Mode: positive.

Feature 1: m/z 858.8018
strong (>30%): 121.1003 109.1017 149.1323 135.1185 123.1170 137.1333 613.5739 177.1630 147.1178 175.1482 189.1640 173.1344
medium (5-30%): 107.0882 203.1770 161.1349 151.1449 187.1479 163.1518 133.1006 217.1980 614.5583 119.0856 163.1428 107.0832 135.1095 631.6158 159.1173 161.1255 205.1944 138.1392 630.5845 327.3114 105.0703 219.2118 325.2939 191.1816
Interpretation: Tentatively the lipid CE 32:4 (C59H100O2, [M+NH4]+). This scan alone may not settle the call. Retention 10.0 min. Energy setting: 20.
Assigned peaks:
- 105.0703 C8H9+
- 109.1017 C8H13+
- 119.0856 C9H11+
- 123.1170 C9H15+
- 133.1006 C10H13+
- 137.1333 C10H17+
- 147.1178 C11H15+
- 149.1323 C11H17+
- 159.1173 C12H15+
- 175.1482 C13H19+
- 177.1630 C13H21+
- 187.1479 C14H19+
- 189.1640 C14H21+
- 205.1944 C15H25+
- 219.2118 C16H27+
- 613.5739 C45H73+
- 631.6158 C46H79+

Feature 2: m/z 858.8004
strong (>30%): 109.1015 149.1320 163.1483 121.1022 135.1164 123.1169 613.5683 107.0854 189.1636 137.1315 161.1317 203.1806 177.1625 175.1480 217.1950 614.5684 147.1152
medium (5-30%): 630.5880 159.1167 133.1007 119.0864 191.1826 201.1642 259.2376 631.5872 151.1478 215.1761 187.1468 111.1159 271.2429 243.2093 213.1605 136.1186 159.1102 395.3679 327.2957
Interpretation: Ion formula probably C59H104NO2+. This scan alone may not settle the call. Retention 9.9 min. Energy setting: 20.
Assigned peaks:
- 107.0854 C8H11+
- 109.1015 C8H13+
- 111.1159 C8H15+
- 119.0864 C9H11+
- 123.1169 C9H15+
- 133.1007 C10H13+
- 137.1315 C10H17+
- 149.1320 C11H17+
- 151.1478 C11H19+
- 159.1167 C12H15+
- 161.1317 C12H17+
- 163.1483 C12H19+
- 175.1480 C13H19+
- 177.1625 C13H21+
- 187.1468 C14H19+
- 189.1636 C14H21+
- 201.1642 C15H21+
- 203.1806 C15H23+
- 217.1950 C16H25+
- 243.2093 C18H27+
- 271.2429 C20H31+
- 395.3679 C29H47+
- 613.5683 C45H73+
- 614.5684 C44H72N+

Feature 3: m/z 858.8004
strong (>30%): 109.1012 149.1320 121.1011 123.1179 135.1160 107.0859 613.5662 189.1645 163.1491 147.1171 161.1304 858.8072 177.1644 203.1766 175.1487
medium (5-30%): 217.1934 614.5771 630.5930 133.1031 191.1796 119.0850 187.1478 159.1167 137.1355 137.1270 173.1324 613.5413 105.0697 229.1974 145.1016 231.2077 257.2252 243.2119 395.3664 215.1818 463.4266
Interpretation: Ion formula probably C59H104NO2+. This scan alone may not settle the call. Retention 9.9 min. Energy setting: 20.
Assigned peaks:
- 105.0697 C8H9+
- 107.0859 C8H11+
- 109.1012 C8H13+
- 119.0850 C9H11+
- 123.1179 C9H15+
- 145.1016 C11H13+
- 147.1171 C11H15+
- 149.1320 C11H17+
- 159.1167 C12H15+
- 163.1491 C12H19+
- 173.1324 C13H17+
- 175.1487 C13H19+
- 177.1644 C13H21+
- 187.1478 C14H19+
- 189.1645 C14H21+
- 191.1796 C14H23+
- 243.2119 C18H27+
- 257.2252 C19H29+
- 395.3664 C29H47+
- 463.4266 C34H55+
- 613.5662 C45H73+
- 614.5771 C45H74+•
- 630.5930 C45H76N+
- 858.8072 C59H104NO2+ precursor

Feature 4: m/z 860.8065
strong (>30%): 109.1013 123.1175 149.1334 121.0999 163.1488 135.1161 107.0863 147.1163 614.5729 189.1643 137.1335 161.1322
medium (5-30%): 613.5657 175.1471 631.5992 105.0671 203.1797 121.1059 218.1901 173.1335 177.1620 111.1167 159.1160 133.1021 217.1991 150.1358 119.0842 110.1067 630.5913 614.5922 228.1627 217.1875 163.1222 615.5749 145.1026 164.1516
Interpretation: Ion formula probably C59H104NO2+. The selected precursor is its M+2 isotope peak. Retention 10.0 min. Energy setting: 20.

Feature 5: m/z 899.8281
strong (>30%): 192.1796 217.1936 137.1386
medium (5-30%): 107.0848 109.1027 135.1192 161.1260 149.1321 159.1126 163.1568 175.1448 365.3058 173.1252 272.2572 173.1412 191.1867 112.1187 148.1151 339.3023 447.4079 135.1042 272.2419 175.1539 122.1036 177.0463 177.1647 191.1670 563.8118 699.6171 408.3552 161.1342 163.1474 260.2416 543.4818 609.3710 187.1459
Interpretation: Ion formula probably C61H107N2O2+. This ion alone may not settle the call. Some main peaks are unassigned, so the spectrum may be mixed. Retention 9.9 min. Energy setting: 20.

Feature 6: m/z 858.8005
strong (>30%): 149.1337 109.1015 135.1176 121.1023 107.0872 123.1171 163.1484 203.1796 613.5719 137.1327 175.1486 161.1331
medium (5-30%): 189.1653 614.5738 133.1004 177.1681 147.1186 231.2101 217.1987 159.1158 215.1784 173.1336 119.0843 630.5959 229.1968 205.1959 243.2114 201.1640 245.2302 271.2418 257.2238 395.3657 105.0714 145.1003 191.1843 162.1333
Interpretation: Ion formula probably C59H104NO2+. This scan alone may not settle the call. Retention 10.0 min. Energy setting: 20.
Assigned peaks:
- 109.1015 C8H13+
- 123.1171 C9H15+
- 133.1004 C10H13+
- 137.1327 C10H17+
- 145.1003 C11H13+
- 159.1158 C12H15+
- 161.1331 C12H17+
- 163.1484 C12H19+
- 173.1336 C13H17+
- 175.1486 C13H19+
- 201.1640 C15H21+
- 203.1796 C15H23+
- 205.1959 C15H25+
- 215.1784 C16H23+
- 229.1968 C17H25+
- 231.2101 C17H27+
- 243.2114 C18H27+
- 271.2418 C20H31+
- 395.3657 C29H47+
- 613.5719 C45H73+
- 630.5959 C45H76N+

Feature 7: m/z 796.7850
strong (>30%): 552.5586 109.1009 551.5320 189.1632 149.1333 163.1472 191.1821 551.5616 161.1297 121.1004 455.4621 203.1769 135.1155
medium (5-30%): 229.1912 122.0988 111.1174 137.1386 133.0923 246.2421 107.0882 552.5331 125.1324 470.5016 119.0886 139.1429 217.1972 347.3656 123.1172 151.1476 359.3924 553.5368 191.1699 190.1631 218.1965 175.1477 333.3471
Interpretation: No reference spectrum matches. Formula: undetermined. Low-mass fragments fit 151.1476 C11H19+, 149.1333 C11H17+, 125.1324 C9H17+, 123.1172 C9H15+, 111.1174 C8H15+, 109.1009 C8H13+. Retention 10.0 min. Energy setting: 20.

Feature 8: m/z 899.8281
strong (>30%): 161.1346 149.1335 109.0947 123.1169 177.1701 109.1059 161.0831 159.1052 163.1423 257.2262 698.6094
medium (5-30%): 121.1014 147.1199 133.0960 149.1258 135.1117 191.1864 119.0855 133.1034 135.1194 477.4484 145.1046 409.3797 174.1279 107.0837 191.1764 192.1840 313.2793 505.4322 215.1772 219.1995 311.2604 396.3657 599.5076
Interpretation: Ion formula probably C61H107N2O2+. This ion alone may not settle the call. Retention 10.0 min. Energy setting: 20.

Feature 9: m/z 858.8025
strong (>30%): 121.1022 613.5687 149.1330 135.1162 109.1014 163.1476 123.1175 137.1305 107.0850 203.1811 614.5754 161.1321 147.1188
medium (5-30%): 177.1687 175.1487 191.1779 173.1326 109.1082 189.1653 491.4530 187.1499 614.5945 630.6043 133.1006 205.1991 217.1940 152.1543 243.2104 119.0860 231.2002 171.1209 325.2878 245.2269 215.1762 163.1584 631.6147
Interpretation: Tentatively the lipid CE 32:4 (C59H100O2, [M+NH4]+). This scan alone may not settle the call. Retention 10.0 min. Energy setting: 20.
Assigned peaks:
- 107.0850 C8H11+
- 109.1014 C8H13+
- 119.0860 C9H11+
- 123.1175 C9H15+
- 133.1006 C10H13+
- 149.1330 C11H17+
- 161.1321 C12H17+
- 163.1476 C12H19+
- 173.1326 C13H17+
- 175.1487 C13H19+
- 217.1940 C16H25+
- 243.2104 C18H27+
- 245.2269 C18H29+
- 325.2878 C24H37+
- 613.5687 C45H73+
- 614.5754 C45H74+•
- 631.6147 C46H79+

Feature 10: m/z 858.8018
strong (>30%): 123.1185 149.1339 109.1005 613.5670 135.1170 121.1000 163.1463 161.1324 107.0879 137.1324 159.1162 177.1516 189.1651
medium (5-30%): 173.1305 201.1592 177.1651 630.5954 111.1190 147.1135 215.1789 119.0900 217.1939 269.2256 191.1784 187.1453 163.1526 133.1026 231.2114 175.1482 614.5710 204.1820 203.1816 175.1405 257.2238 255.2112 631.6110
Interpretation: Ion formula probably C59H104NO2+. This scan alone may not settle the call. Retention 10.0 min. Energy setting: 20.

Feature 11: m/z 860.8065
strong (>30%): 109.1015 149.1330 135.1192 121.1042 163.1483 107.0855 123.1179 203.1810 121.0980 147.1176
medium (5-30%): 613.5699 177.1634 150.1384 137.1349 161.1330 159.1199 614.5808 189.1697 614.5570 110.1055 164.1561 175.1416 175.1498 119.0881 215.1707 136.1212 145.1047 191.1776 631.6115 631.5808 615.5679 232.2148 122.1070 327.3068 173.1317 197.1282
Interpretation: Ion formula probably C59H104NO2+. The selected precursor is its M+2 isotope peak. Retention 9.9 min. Energy setting: 20.

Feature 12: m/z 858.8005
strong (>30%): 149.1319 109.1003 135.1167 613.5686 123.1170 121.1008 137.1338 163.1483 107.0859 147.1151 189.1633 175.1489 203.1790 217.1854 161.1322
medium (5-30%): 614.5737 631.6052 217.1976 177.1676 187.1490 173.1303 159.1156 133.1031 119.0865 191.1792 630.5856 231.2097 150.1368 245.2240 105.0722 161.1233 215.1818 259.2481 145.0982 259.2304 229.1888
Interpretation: Ion formula probably C59H104NO2+. This scan alone may not settle the call. Retention 10.0 min. Energy setting: 20.
Assigned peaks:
- 107.0859 C8H11+
- 109.1003 C8H13+
- 119.0865 C9H11+
- 123.1170 C9H15+
- 149.1319 C11H17+
- 161.1322 C12H17+
- 163.1483 C12H19+
- 175.1489 C13H19+
- 187.1490 C14H19+
- 189.1633 C14H21+
- 191.1792 C14H23+
- 203.1790 C15H23+
- 231.2097 C17H27+
- 259.2304 C18H29N+•
- 613.5686 C45H73+
- 631.6052 C45H77N+•

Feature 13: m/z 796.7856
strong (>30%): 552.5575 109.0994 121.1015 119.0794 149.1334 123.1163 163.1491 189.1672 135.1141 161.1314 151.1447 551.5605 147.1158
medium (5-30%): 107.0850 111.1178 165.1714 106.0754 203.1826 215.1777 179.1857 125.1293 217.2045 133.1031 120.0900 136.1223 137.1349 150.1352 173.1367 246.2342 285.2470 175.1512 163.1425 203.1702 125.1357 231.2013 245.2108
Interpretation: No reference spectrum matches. Formula: undetermined. Low-mass fragments fit 163.1491 C12H19+, 149.1334 C11H17+, 123.1163 C9H15+, 111.1178 C8H15+, 107.0850 C8H11+. Retention 10.0 min. Energy setting: 20.

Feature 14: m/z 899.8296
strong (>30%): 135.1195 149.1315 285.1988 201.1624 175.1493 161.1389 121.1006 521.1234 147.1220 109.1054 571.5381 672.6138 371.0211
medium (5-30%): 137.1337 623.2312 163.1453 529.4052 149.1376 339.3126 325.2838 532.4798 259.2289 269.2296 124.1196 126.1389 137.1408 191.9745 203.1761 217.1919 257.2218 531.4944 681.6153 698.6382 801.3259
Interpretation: Ion formula probably C61H107N2O2+. This ion alone may not settle the call. Retention 10.0 min. Energy setting: 20.

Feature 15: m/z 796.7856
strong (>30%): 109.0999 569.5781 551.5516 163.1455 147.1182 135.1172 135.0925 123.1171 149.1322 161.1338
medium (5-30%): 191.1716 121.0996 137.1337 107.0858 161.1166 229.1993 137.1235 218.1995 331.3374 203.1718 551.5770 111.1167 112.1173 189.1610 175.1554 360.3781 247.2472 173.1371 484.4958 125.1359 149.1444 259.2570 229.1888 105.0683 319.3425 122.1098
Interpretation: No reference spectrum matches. Formula: undetermined. Low-mass fragments fit 149.1322 C11H17+, 137.1337 C10H17+, 123.1171 C9H15+, 111.1167 C8H15+, 107.0858 C8H11+. Retention 10.0 min. Energy setting: 20.

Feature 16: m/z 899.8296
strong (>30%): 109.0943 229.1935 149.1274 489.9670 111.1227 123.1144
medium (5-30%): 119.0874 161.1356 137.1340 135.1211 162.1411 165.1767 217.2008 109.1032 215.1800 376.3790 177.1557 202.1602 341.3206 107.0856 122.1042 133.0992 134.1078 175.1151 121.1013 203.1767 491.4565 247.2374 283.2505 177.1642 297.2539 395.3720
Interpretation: Ion formula probably C61H107N2O2+. This ion alone may not settle the call. Some main peaks are unassigned, so the spectrum may be mixed. Retention 10.0 min. Energy setting: 20.

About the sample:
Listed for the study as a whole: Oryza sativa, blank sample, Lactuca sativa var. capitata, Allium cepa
Acquired on: Waters Xevo G2 Q-Tof
Sample metadata: cultivar: Kujou futonegi; organism: Allium fistulosum; tissue: leaf, stem
Data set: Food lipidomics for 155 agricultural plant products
